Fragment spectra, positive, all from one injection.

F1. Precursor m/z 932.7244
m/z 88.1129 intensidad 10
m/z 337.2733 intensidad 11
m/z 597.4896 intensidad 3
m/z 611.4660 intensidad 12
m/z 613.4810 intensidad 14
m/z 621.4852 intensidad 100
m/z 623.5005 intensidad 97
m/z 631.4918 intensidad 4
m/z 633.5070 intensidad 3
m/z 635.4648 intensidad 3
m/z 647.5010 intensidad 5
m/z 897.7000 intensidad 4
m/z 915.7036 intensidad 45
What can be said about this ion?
Best ion formula, uncertain: C59H98NO7+. Confidence 0.59. Eluted at 9.3 min.
Fragment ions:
- 915.7036: C59H95O7+
- 647.5010: C43H67O4+
- 631.4918: C39H67O6+
- 623.5005: C41H67O4+
- 621.4852: C41H65O4+
- 613.4810: C39H65O5+
- 611.4660: C39H63O5+
- 337.2733: C21H37O3+

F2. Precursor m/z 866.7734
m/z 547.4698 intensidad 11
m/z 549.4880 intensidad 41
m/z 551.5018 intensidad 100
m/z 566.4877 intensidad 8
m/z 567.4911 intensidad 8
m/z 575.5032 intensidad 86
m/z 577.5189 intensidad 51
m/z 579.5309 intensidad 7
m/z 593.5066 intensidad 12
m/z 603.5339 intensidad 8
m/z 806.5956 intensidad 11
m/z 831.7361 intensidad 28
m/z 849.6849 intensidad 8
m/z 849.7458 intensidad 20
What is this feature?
Mass differences fit H2O + NH3 to 831.7361. No formula scored well. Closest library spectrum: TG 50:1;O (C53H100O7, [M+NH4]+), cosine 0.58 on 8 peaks; too weak to name it. Eluted at 9.4 min.

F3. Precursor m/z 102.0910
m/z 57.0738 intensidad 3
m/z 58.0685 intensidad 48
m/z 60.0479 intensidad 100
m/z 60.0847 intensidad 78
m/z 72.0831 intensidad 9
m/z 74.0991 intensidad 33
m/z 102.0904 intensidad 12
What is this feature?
Best ion formula, uncertain: C5H12NO+. Eluted at 9.5 min.

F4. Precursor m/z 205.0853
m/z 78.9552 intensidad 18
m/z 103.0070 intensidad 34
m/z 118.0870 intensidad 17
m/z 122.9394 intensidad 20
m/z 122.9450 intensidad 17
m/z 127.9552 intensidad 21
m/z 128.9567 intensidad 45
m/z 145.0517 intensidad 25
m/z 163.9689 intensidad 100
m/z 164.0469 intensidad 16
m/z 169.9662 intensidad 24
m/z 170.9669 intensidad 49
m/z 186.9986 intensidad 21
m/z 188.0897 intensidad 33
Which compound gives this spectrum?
Likely inorganic or metal-containing ion. Confidence 0.80. Eluted at 9.5 min.

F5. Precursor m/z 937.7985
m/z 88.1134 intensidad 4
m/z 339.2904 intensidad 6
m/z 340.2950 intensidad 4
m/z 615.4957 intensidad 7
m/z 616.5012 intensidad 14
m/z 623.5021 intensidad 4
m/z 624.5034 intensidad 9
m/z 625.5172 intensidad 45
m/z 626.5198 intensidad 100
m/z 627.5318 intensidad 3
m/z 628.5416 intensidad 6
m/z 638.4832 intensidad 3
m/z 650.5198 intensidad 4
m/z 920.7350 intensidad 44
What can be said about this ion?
Best ion formula, uncertain: C60H106NO6+. What was isolated is the M+1 isotope of that ion. Eluted at 9.7 min.

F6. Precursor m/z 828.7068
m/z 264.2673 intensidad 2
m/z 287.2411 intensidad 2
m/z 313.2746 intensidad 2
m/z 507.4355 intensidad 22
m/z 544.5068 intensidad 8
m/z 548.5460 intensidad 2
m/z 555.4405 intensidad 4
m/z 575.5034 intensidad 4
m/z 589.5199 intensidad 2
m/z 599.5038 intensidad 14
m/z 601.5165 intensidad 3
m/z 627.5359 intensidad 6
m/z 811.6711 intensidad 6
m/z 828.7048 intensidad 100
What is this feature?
Best ion formula, uncertain: C52H94NO6+. Likely class: Glycerolipids. Confidence 0.89. Eluted at 9.8 min.
Fragment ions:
- 828.7048: C52H94NO6+ (precursor)
- 627.5359: C41H71O4+
- 601.5165: C39H69O4+
- 599.5038: C39H67O4+
- 589.5199: C38H69O4+
- 575.5034: C37H67O4+
- 555.4405: C36H59O4+
- 313.2746: C19H37O3+

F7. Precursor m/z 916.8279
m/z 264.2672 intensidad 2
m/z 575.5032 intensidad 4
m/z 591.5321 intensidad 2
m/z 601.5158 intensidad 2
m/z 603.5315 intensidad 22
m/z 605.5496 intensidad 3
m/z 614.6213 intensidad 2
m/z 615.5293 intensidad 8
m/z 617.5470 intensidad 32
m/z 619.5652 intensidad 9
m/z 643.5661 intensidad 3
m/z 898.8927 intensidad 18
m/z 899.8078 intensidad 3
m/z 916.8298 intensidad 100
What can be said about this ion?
Best ion formula, uncertain: C58H108NO6+. What was isolated is the M+2 isotope of that ion. Eluted at 10.8 min.

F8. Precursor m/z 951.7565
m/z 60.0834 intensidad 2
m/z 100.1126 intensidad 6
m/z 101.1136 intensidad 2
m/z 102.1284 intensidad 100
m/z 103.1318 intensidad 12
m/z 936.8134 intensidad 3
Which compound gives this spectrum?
By mass alone: 102.1284 C6H16N+, 100.1126 C6H14N+. No formula scored well. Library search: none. Eluted at 10.9 min.

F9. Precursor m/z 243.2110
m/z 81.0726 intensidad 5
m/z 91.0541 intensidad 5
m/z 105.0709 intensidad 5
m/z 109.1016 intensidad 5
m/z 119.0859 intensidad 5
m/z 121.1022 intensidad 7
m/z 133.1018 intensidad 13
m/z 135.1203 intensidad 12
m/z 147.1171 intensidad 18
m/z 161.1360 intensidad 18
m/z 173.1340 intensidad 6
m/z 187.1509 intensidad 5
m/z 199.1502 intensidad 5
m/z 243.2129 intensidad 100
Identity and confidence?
By mass alone: 147.1171 C11H15+, 133.1018 C10H13+, 121.1022 C9H13+, 119.0859 C9H11+, 109.1016 C8H13+, 105.0709 C8H9+, 91.0541 C7H7+. No formula scored well. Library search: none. Eluted at 10.9 min.

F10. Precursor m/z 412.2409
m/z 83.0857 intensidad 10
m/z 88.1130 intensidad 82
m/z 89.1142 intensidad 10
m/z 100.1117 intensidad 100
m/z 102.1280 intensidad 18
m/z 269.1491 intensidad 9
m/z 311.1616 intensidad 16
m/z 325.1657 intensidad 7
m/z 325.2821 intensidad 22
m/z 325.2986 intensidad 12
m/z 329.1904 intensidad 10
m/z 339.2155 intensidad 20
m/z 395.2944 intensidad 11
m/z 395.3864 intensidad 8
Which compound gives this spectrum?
By mass alone: 102.1280 C6H16N+, 100.1117 C6H14N+, 88.1130 C5H14N+, 83.0857 C6H11+. No formula scored well. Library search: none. Eluted at 11.0 min.

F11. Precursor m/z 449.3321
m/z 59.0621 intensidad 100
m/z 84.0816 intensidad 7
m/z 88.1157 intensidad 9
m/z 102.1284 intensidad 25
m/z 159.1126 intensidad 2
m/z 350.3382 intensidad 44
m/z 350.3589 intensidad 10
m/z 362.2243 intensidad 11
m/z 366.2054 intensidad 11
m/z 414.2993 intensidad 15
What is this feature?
By mass alone: 102.1284 C6H16N+, 84.0816 C5H10N+. No formula scored well. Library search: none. Eluted at 11.1 min.

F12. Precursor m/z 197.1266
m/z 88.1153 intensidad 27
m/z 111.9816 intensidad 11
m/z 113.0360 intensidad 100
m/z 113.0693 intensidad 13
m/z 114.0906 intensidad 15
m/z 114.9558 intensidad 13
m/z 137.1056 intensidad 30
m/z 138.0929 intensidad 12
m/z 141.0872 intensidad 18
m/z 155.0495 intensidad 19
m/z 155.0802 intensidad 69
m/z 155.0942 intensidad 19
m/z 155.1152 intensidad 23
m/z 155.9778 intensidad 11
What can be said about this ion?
Mass differences fit C3H6 to 155.0802, C2H4O2 to 137.1056. No formula scored well. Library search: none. Eluted at 11.2 min.

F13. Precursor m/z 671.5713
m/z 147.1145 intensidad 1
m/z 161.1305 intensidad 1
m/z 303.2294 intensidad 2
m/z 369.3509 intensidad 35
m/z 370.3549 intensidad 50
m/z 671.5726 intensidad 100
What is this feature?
Best ion formula, uncertain: C45H76NaO2+. Eluted at 11.2 min.

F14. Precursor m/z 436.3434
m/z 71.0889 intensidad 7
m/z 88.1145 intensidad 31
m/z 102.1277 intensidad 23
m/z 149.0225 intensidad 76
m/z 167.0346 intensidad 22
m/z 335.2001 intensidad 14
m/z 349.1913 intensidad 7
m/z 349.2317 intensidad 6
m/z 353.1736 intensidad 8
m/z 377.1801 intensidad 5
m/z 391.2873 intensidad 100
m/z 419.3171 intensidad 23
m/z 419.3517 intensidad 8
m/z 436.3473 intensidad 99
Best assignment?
Mass differences fit NH3 to 419.3171, C2H7N to 391.2873. By mass alone: 102.1277 C6H16N+. No formula scored well. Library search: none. Eluted at 11.2 min.

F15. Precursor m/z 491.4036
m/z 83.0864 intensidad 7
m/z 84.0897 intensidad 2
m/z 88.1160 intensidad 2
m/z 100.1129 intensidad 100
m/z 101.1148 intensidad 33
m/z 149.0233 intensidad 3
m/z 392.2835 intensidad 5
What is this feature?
By mass alone: 100.1129 C6H14N+, 83.0864 C6H11+. No formula scored well. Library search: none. Eluted at 11.4 min.

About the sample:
Organism or sample type: Homo sapiens
Method: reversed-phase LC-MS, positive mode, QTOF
Clinical group: healthy control
Treatment: rest
Material: plasma
Project: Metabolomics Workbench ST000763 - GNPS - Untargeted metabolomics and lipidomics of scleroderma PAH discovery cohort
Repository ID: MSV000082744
